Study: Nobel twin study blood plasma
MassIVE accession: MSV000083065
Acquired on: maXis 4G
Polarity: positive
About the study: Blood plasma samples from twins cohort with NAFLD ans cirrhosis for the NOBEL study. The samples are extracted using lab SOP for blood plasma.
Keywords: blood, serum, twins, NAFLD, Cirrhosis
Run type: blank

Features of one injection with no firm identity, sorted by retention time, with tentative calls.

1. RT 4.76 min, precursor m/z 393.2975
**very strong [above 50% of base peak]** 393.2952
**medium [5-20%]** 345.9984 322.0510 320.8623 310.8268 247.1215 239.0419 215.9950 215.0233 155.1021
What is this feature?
Tentative composition C22H42NaO4+. This ion alone may not settle the call. Some main peaks are unassigned, so the spectrum may be mixed.

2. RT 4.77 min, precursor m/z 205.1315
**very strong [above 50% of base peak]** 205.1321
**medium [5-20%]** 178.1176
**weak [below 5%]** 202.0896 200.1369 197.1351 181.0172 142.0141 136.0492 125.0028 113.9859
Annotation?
Ion formula C10H18N2NaO+; adduct and structure open. This scan alone may not settle the call.

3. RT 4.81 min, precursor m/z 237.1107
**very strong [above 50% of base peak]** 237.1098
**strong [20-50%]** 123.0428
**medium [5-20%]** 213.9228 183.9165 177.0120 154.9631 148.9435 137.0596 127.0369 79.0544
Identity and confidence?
No confident formula. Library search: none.

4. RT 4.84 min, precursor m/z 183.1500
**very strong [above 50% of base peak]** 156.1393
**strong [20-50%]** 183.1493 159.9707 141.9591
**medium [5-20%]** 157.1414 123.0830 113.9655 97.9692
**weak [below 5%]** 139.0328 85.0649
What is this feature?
Ion formula C10H19N2O+; adduct and structure open. This scan alone may not settle the call.

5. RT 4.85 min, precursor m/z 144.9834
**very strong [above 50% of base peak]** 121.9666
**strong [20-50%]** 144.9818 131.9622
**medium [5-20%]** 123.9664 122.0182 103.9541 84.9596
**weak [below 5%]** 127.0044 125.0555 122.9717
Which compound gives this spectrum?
Probably not a sample metabolite as such: chromium adduct ion, CrC2H7NO3+. This scan alone may not settle the call.

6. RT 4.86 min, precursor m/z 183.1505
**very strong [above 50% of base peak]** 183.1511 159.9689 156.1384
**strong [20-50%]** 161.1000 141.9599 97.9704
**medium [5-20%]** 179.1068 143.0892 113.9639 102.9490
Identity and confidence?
Precursor loses HCN to 156.1384. No confident formula. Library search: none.

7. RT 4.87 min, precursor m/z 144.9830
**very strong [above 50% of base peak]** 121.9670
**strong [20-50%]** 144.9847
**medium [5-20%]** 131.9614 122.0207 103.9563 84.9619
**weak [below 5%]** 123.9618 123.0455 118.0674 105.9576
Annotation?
Probably not a sample metabolite as such: chromium adduct ion, CrC2H7NO3+.

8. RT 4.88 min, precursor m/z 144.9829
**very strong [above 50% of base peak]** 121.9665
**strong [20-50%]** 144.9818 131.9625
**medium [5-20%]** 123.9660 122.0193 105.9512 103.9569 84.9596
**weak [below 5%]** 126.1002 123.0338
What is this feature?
Likely inorganic or metal-containing ion.

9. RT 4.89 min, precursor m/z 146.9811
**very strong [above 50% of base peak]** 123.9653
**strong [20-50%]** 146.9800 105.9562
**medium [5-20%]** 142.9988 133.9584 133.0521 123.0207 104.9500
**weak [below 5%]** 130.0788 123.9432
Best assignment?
Likely inorganic or metal-containing ion.

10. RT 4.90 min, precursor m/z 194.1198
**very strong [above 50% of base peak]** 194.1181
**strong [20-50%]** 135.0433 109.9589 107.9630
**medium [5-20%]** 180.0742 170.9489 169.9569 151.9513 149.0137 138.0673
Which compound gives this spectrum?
Likely inorganic or metal-containing ion. This scan alone may not settle the call.

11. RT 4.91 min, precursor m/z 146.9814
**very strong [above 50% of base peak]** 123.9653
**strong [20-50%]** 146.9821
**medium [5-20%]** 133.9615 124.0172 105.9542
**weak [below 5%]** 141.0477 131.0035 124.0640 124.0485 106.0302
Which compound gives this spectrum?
Likely inorganic or metal-containing ion.

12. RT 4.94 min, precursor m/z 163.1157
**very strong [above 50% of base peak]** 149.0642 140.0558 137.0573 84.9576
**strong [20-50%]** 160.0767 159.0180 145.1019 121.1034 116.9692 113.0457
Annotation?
Tentative composition C8H19OS+. This scan alone may not settle the call. Some main peaks are unassigned, so the spectrum may be mixed.

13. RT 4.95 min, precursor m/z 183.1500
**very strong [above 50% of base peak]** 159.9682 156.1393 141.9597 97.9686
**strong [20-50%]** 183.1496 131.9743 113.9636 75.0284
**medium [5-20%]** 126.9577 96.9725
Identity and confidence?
Ion formula C10H19N2O+; adduct and structure open. This scan alone may not settle the call. Some main peaks are unassigned, so the spectrum may be mixed.

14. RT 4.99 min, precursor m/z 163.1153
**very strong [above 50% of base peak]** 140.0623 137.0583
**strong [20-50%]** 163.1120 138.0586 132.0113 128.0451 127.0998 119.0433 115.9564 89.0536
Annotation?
Tentative composition C8H19OS+. This scan alone may not settle the call. Some main peaks are unassigned, so the spectrum may be mixed.

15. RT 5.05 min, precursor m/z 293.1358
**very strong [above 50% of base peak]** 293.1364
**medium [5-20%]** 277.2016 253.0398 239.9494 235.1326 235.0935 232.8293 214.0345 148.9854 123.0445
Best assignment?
Tentative composition C14H22NaO5+.

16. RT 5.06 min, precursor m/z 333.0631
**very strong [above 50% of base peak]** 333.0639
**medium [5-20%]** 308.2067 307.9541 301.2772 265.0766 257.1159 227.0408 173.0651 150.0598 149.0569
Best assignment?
Ion formula C12H14N4NaO4S+; adduct and structure open. This ion alone may not settle the call.

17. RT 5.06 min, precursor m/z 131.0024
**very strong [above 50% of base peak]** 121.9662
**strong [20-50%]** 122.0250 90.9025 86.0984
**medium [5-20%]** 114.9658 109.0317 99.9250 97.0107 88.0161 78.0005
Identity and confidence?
Likely inorganic or metal-containing ion. This scan alone may not settle the call.

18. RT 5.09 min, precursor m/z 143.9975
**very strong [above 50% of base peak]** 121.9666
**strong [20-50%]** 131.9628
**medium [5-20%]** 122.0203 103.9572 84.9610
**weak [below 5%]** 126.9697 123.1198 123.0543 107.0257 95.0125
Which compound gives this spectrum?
Likely inorganic or metal-containing ion.

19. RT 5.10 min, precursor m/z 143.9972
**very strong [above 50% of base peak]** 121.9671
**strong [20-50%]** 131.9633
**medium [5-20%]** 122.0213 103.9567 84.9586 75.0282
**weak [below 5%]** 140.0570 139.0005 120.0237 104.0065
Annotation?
Likely inorganic or metal-containing ion.

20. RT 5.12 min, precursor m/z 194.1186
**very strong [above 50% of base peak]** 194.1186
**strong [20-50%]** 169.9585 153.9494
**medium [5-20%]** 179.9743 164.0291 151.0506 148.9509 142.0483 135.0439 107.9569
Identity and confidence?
Tentative composition C11H16NO2+. This scan alone may not settle the call. Some main peaks are unassigned, so the spectrum may be mixed.

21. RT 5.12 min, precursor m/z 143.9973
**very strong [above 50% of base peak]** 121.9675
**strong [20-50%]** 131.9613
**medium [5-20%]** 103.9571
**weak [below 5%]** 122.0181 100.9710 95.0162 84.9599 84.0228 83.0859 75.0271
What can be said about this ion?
Likely inorganic or metal-containing ion.

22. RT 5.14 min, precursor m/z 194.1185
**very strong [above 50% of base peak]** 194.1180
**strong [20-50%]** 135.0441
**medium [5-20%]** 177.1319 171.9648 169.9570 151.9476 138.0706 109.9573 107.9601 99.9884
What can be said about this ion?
Tentative composition C11H16NO2+. This scan alone may not settle the call.

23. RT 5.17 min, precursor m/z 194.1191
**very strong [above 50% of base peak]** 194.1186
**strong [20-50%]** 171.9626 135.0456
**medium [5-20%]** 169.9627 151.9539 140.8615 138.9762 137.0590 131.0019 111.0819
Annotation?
Likely inorganic or metal-containing ion. This scan alone may not settle the call.

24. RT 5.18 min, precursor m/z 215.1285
**very strong [above 50% of base peak]** 123.0806 [C8H11O+ (loss of C3H8O3)]
**strong [20-50%]** 181.1236
**medium [5-20%]** 206.0706 195.1290 185.0357 172.9527 160.9572 115.0778 97.0673 85.1037
What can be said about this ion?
Tentative composition C11H19O4+. This spectrum alone may not be enough to confirm it.

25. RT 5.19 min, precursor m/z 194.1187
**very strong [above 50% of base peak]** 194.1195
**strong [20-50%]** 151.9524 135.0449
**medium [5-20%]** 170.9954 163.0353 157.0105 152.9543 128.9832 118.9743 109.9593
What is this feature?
Precursor loses C3H9N to 135.0449. No confident formula. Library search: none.

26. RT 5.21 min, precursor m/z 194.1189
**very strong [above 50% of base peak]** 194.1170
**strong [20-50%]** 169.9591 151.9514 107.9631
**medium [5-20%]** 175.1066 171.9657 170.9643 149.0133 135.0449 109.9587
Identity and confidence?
Likely inorganic or metal-containing ion. This scan alone may not settle the call.

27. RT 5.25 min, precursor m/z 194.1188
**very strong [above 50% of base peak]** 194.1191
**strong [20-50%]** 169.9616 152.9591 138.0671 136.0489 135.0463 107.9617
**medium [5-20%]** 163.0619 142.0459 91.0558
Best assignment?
Precursor loses C3H9N to 135.0463. No confident formula. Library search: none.

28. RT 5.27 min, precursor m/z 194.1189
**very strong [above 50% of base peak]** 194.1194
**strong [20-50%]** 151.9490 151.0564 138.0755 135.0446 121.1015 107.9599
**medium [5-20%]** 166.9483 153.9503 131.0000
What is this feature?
Likely inorganic or metal-containing ion. This scan alone may not settle the call.

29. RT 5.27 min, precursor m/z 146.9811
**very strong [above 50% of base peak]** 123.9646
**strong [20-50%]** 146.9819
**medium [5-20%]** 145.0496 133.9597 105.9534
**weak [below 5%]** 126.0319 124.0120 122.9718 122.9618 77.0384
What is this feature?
Likely inorganic or metal-containing ion.

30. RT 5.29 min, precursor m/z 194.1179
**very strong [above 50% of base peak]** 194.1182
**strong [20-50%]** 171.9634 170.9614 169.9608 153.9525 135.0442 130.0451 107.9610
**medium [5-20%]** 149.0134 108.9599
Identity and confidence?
Tentative composition C11H16NO2+. Some main peaks are unassigned, so the spectrum may be mixed.

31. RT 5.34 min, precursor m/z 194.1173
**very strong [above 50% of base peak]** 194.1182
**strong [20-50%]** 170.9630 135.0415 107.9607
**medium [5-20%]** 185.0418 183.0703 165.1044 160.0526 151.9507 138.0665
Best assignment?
Tentative composition C11H16NO2+. Some main peaks are unassigned, so the spectrum may be mixed.

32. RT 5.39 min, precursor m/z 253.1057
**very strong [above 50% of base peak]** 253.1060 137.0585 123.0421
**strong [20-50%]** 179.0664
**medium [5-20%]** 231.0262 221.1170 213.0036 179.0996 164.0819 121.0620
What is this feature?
No confident formula. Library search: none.

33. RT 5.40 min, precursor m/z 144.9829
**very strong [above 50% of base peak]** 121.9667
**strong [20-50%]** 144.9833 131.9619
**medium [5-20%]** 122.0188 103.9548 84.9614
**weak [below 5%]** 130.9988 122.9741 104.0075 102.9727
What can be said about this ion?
Probably not a sample metabolite as such: chromium adduct ion, CrC2H7NO3+.

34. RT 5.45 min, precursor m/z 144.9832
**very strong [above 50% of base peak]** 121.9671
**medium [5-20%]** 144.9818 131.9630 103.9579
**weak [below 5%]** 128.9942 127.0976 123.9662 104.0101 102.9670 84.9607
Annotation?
Likely inorganic or metal-containing ion.
